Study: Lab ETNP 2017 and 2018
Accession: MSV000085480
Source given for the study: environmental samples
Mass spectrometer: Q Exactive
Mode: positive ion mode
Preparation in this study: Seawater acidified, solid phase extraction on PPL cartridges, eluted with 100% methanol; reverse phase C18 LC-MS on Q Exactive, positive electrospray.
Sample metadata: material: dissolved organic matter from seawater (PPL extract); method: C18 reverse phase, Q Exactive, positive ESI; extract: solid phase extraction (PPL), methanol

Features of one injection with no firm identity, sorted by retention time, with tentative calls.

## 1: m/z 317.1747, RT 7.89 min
# strong (> 15 %)
317.174 [precursor] / 299.164 [C19H23O3+ (H2O lost)] / 299.128 / 281.154 [C19H21O2+ (2 H2O lost)] / 271.169 [C18H23O2+ (CH2O2 lost)] / 271.133 [C17H19O3+ (C2H6O lost)] / 257.152 / 257.118 [C16H17O3+ (C3H8O lost)] / 253.159 [C18H21O+ (CH2O2 + H2O lost)] / 243.138 [C16H19O2+ (C3H6O2 lost)] / 229.159 [C16H21O+ (C3H4O3 lost)] / 229.122 [C15H17O2+ (C4H8O2 lost)] / 225.164 [C17H21+ (C2H4O4 lost)] / 215.106 [C14H15O2+] / 211.148 [C16H19+] / 211.112 [C15H15O+] / 197.132 [C15H17+] / 183.117 [C14H15+] / 173.096 [C12H13O+] / 171.117 [C13H15+] / 159.117 [C12H15+] / 157.101 [C12H13+] / 145.102 [C11H13+] / 143.086 [C11H11+] / 119.086 [C9H11+] / 107.085 [C8H11+]
# weak (≤ 15 %)
225.127 [C16H17O+ (C3H8O3 lost)] / 201.091 [C13H13O2+] / 197.096 [C14H13O+] / 187.112 [C13H15O+] / 185.133 [C14H17+] / 169.102 [C13H13+] / 133.101 [C10H13+] / 109.101 [C8H13+] / 105.070 [C8H9+] / 95.085 [C7H11+]
-> C19H25O4+; most likely C19H24O4 as [M+H]+. No structure assigned. Estimated probability 0.75.

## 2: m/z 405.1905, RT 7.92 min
# strong (> 15 %)
405.190 [precursor] / 387.219 / 387.178 / 369.206 / 369.169 [C22H25O5+ (2 H2O lost)] / 359.185 [C21H27O5+ (CH2O2 lost)] / 341.175 [C21H25O4+ (CH2O2 + H2O lost)] / 327.159 [C20H23O4+ (C2H6O3 lost)] / 323.201 / 309.148 [C20H21O3+ (C2H8O4 lost)] / 299.164 [C19H23O3+] / 295.168 [C20H23O2+] / 281.153 [C19H21O2+] / 257.154 [C17H21O2+] / 225.128 [C16H17O+] / 213.127 [C15H17O+] / 197.133 [C15H17+] / 175.112 [C12H15O+] / 159.117 [C12H15+] / 157.101 [C12H13+] / 149.096 [C10H13O+] / 145.101 [C11H13+] / 133.101 [C10H13+] / 123.080 [C8H11O+] / 119.086 [C9H11+] / 109.065 [C7H9O+] / 107.086 [C8H11+] / 105.070 [C8H9+]
# weak (≤ 15 %)
341.211 / 269.154 [C18H21O2+] / 239.143 [C17H19O+] / 173.096 [C12H13O+] / 171.117 [C13H15+] / 147.117 [C11H15+] / 121.101 [C9H13+] / 95.086 [C7H11+]
-> C22H29O7+; most likely C22H28O7 as [M+H]+. No structure assigned. Estimated probability 0.87.

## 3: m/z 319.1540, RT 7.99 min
# strong (> 15 %)
319.154 [precursor] / 301.180 / 301.144 [C18H21O4+ (H2O lost)] / 283.166 / 283.133 [C18H19O3+ (2 H2O lost)] / 273.185 / 273.149 [C17H21O3+ (CH2O2 lost)] / 259.169 / 259.133 [C16H19O3+ (C2H4O2 lost)] / 255.174 / 255.137 [C17H19O2+ (CH2O2 + H2O lost)] / 245.154 [C16H21O2+ (C2H2O3 lost)] / 241.158 [C17H21O+ (CH2O4 lost)] / 241.122 [C16H17O2+ (C2H6O3 lost)] / 231.138 [C15H19O2+ (C3H4O3 lost)] / 227.144 [C16H19O+ (C2H4O4 lost)] / 217.123 [C14H17O2+] / 213.164 [C16H21+] / 213.128 [C15H17O+] / 201.127 [C14H17O+] / 199.148 [C15H19+] / 199.112 [C14H15O+] / 185.133 [C14H17+] / 173.132 [C13H17+] / 173.096 [C12H13O+] / 171.117 [C13H15+] / 159.117 [C12H15+] / 157.102 [C12H13+] / 145.101 [C11H13+] / 143.086 [C11H11+] / 133.101 [C10H13+] / 119.086 [C9H11+] / 107.086 [C8H11+]
# weak (≤ 15 %)
197.133 [C15H17+] / 121.101 [C9H13+] / 95.086 [C7H11+]
-> Ion formula C18H23O5+; adduct and structure open. Estimated probability 1.00.

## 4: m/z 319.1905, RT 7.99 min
# strong (> 15 %)
319.191 [precursor] / 301.180 [C19H25O3+ (H2O lost)] / 301.144 / 283.170 [C19H23O2+ (2 H2O lost)] / 273.185 [C18H25O2+ (CH2O2 lost)] / 273.148 [C17H21O3+ (C2H6O lost)] / 259.167 / 259.133 [C16H19O3+ (C3H8O lost)] / 255.175 [C18H23O+ (CH2O2 + H2O lost)] / 255.138 [C17H19O2+ (C2H8O2 lost)] / 245.153 [C16H21O2+ (C3H6O2 lost)] / 241.160 / 241.123 [C16H17O2+ (C3H10O2 lost)] / 231.138 [C15H19O2+ (C4H8O2 lost)] / 227.143 [C16H19O+ (C3H8O3 lost)] / 213.164 [C16H21+] / 213.128 [C15H17O+] / 203.107 [C13H15O2+] / 201.127 [C14H17O+] / 199.148 [C15H19+] / 199.112 [C14H15O+] / 197.133 [C15H17+] / 185.132 [C14H17+] / 175.112 [C12H15O+] / 173.133 [C13H17+] / 173.096 [C12H13O+] / 171.117 [C13H15+] / 161.096 [C11H13O+] / 159.117 [C12H15+] / 157.101 [C12H13+] / 145.101 [C11H13+] / 133.101 [C10H13+] / 123.080 [C8H11O+] / 121.101 [C9H13+] / 119.086 [C9H11+] / 107.086 [C8H11+]
-> Ion formula C19H27O4+; adduct and structure open. Estimated probability 1.00.

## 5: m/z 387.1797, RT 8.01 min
# strong (> 15 %)
387.179 [precursor]
# weak (≤ 15 %)
369.210 / 369.168 / 351.196 / 351.159 [C22H23O4+ (2 H2O lost)] / 341.211 / 341.175 [C21H25O4+ (CH2O2 lost)] / 327.159 [C20H23O4+ (C2H4O2 lost)] / 325.055 / 323.201 / 323.164 [C21H23O3+ (CH2O2 + H2O lost)] / 313.179 [C20H25O3+ (C2H2O3 lost)] / 309.148 [C20H21O3+ (C2H6O3 lost)] / 295.170 [C20H23O2+ (C2H4O4 lost)] / 281.155 [C19H21O2+] / 277.159 [C20H21O+] / 267.138 [C18H19O2+] / 239.144 [C17H19O+] / 237.128 [C17H17O+] / 213.128 [C15H17O+] / 209.133 [C16H17+] / 195.118 [C15H15+] / 183.117 [C14H15+] / 181.101 [C14H13+] / 173.096 [C12H13O+] / 161.096 [C11H13O+] / 159.117 [C12H15+] / 157.102 [C12H13+] / 147.081 [C10H11O+] / 133.101 [C10H13+] / 123.080 [C8H11O+] / 119.086 [C9H11+] / 109.101 [C8H13+] / 107.086 [C8H11+] / 93.070 [C7H9+] / 83.049 [C5H7O+]
-> Ion formula C22H27O6+; adduct and structure open. This scan alone may not settle the call. Estimated probability 0.94.

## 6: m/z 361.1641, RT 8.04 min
# strong (> 15 %)
361.163 [precursor] / 343.191 / 343.153 [C20H23O5+ (H2O lost)] / 315.159 [C19H23O4+ (CH2O2 lost)] / 297.185 / 297.149 [C19H21O3+ (CH2O2 + H2O lost)]
# weak (≤ 15 %)
325.181 / 325.143 [C20H21O4+ (2 H2O lost)] / 315.196 / 301.144 [C18H21O4+ (C2H4O2 lost)] / 283.169 [C19H23O2+ (CH2O4 lost)] / 283.133 [C18H19O3+ (C2H6O3 lost)] / 279.138 [C19H19O2+ (CH6O4 lost)] / 269.154 [C18H21O2+ (C2H4O4 lost)] / 255.137 [C17H19O2+] / 241.159 [C17H21O+] / 241.123 [C16H17O2+] / 223.149 [C17H19+] / 213.128 [C15H17O+] / 197.132 [C15H17+] / 185.133 [C14H17+] / 183.117 [C14H15+] / 171.117 [C13H15+] / 169.102 [C13H13+] / 161.096 [C11H13O+] / 157.101 [C12H13+] / 145.101 [C11H13+] / 135.080 [C9H11O+] / 133.101 [C10H13+] / 121.101 [C9H13+] / 109.101 [C8H13+] / 107.086 [C8H11+] / 105.070 [C8H9+] / 95.086 [C7H11+] / 93.070 [C7H9+] / 81.070 [C6H9+]
-> Ion formula C20H25O6+; adduct and structure open. Estimated probability 1.00.

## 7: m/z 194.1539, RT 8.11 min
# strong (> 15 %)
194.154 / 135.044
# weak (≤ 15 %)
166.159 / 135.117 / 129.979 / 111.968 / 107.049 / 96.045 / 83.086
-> Ion formula probably C12H20NO+.

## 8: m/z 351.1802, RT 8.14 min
# strong (> 15 %)
351.180 [precursor] / 333.206 / 333.169 [C19H25O5+ (H2O lost)] / 319.154 [C18H23O5+ (CH4O lost)] / 315.196 / 315.159 [C19H23O4+ (2 H2O lost)] / 305.176 / 301.143 [C18H21O4+ (CH6O2 lost)] / 291.159 [C17H23O4+ (C2H4O2 lost)] / 287.200 / 287.164 [C18H23O3+ (CH2O2 + H2O lost)] / 273.148 [C17H21O3+ (C2H6O3 lost)] / 269.154 [C18H21O2+ (CH6O4 lost)] / 259.170 [C17H23O2+ (C2H4O4 lost)] / 259.134 / 245.155 / 241.159 [C17H21O+] / 231.139 [C15H19O2+] / 227.143 [C16H19O+] / 213.128 [C15H17O+] / 203.143 [C14H19O+] / 203.107 [C13H15O2+] / 199.148 [C15H19+] / 185.133 [C14H17+] / 173.096 [C12H13O+] / 171.117 [C13H15+] / 161.096 [C11H13O+] / 159.117 [C12H15+] / 157.102 [C12H13+] / 145.101 [C11H13+] / 133.101 [C10H13+] / 121.101 [C9H13+] / 119.086 [C9H11+] / 109.101 [C8H13+] / 109.065 [C7H9O+] / 107.086 [C8H11+]
-> C19H27O6+; most likely C19H26O6 as [M+H]+. No structure assigned. Estimated probability 0.89.

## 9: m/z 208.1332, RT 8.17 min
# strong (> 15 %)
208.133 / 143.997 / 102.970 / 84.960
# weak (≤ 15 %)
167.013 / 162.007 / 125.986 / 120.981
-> Ion formula probably C12H18NO2+. Much of the strong signal is not assigned to this ion.

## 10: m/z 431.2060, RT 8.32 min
# strong (> 15 %)
431.205 [precursor] / 413.234 / 413.194 / 395.223 / 367.228 / 133.101 [C10H13+] / 107.086 [C8H11+]
# weak (≤ 15 %)
385.201 [C23H29O5+ (CH2O2 lost)] / 377.215 / 369.205 / 367.189 / 349.219 / 325.180 [C21H25O3+] / 321.183 / 311.164 [C20H23O3+] / 283.134 [C18H19O3+] / 243.138 [C16H19O2+] / 235.148 [C18H19+] / 211.149 / 209.133 [C16H17+] / 199.112 [C14H15O+] / 183.117 [C14H15+] / 175.112 [C12H15O+] / 173.132 [C13H17+] / 171.117 [C13H15+] / 159.117 [C12H15+] / 145.101 [C11H13+] / 135.080 [C9H11O+] / 123.081 [C8H11O+] / 121.101 [C9H13+] / 119.086 [C9H11+] / 109.101 [C8H13+] / 109.065 [C7H9O+] / 105.070 [C8H9+] / 95.085 [C7H11+] / 93.070 [C7H9+]
-> Ion formula probably C24H31O7+. Estimated probability 0.87.

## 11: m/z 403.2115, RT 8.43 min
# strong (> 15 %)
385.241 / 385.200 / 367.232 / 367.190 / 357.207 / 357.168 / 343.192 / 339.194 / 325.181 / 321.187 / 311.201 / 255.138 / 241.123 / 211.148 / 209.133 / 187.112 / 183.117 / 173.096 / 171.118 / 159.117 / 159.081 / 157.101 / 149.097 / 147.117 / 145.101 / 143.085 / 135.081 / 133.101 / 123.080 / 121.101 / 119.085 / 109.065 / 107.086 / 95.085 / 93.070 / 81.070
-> Precursor loses 2 H2O to 367.190, CH2O2 to 357.207. By mass alone: 157.101 C12H13+, 147.117 C11H15+, 145.101 C11H13+, 143.085 C11H11+, 135.081 C9H11O+, 133.101 C10H13+, 123.080 C8H11O+, 121.101 C9H13+, 119.085 C9H11+, 109.065 C7H9O+, 107.086 C8H11+, 95.085 C7H11+, 93.070 C7H9+, 81.070 C6H9+. No formula scored well. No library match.

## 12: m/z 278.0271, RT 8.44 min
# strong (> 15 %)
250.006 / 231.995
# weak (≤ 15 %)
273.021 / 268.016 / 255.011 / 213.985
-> Reads as metal adduct ion. Estimated probability 0.59.

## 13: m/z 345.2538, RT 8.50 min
# strong (> 15 %)
345.254 [precursor] / 245.201 [C16H25N2+] / 174.115 [C11H14N2+•]
# weak (≤ 15 %)
330.229 / 327.196 / 327.158 / 309.148 / 299.200 / 299.165 / 285.148 / 281.154 / 274.168 [C16H22N2O2+•] / 271.169 [C18H23O2+ (C3H10N2 lost)] / 267.138 / 259.145 / 257.153 / 244.194 [C16H24N2+•] / 243.138 [C16H19O2+] / 239.143 / 231.186 [C15H23N2+] / 229.170 [C15H21N2+] / 226.217 [C14H28NO+] / 225.128 / 211.112 / 209.132 / 197.133 [C15H17+] / 187.111 [C13H15O+] / 173.133 [C13H17+] / 159.117 [C12H15+] / 157.101 [C12H13+] / 149.107 [C9H13N2+] / 135.081 [C9H11O+] / 133.101 [C10H13+] / 119.085 [C9H11+] / 95.086 [C7H11+] / 93.070 [C7H9+]
-> C21H33N2O2+; most likely C21H32N2O2 as [M+H]+. No structure assigned. This scan alone may not settle the call. Estimated probability 0.70.

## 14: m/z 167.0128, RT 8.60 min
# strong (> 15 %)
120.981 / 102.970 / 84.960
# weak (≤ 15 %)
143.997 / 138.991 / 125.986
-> Reads as inorganic or metal-containing ion. Estimated probability 0.80.

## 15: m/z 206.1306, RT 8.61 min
# strong (> 15 %)
206.131 [precursor] / 153.128 / 135.117 / 111.117 [C8H15+ (C2H6ClNO lost)] / 107.086 [C8H11+ (C2H10ClNO lost)] / 100.076 [C5H10NO+] / 97.065 [C6H9O+] / 83.086 [C6H11+]
# weak (≤ 15 %)
188.116 / 178.159 / 170.154 [C10H20NO+ (HCl lost)] / 160.121 / 152.143 [C10H18N+ (H3ClO lost)] / 147.081 / 128.143 [C8H18N+ (C2H3ClO lost)] / 128.107 / 125.133 / 122.060 / 114.091 [C6H12NO+ (C4H9Cl lost)] / 111.080 [C7H11O+ (C3H10ClN lost)] / 109.101 [C8H13+ (C2H8ClNO lost)] / 105.070 / 95.086 [C7H11+] / 93.070 [C7H9+] / 88.076 [C4H10NO+] / 86.097 [C5H12N+] / 86.060 [C4H8NO+] / 83.866 / 83.049 [C5H7O+] / 81.070 [C6H9+] / 79.054 [C6H7+]
-> Ion formula probably C10H21ClNO+. Estimated probability 0.80.

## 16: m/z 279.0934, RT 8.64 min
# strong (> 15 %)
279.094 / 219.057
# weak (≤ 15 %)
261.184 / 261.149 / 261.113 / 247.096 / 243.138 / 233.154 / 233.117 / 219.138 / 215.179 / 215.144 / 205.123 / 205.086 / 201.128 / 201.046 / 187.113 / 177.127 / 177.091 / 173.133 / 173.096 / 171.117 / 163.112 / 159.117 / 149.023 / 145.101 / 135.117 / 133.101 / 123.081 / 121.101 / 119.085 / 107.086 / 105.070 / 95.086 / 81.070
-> Ion formula C18H16OP+; adduct and structure open.
